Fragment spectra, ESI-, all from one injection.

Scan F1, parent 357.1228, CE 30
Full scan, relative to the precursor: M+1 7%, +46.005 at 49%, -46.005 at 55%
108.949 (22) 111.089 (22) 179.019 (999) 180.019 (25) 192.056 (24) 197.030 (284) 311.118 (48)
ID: Candidate ion formulas, none certain: C14H21N4O5S- (score 0.12, explains 79%). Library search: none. Observed at 826 s.

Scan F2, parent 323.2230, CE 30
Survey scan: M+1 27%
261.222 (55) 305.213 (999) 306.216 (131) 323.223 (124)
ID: Ion C19H31O4-, likely [M-H]- of C19H32O4; structure open. Observed at 827 s.

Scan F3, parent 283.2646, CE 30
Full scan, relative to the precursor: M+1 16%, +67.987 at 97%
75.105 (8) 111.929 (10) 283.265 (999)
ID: The ion is C18H35O2-. May be an in-source fragment. Observed at 828 s.

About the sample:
Source: Mus musculus
Acquired on: Thermo Q Exactive Orbitrap
Time: day 21 after surgery
Material: kidney
Method: negative mode
Strain: C57BL/6
Treatment: unilateral ischemia-reperfusion (UIR)
Sample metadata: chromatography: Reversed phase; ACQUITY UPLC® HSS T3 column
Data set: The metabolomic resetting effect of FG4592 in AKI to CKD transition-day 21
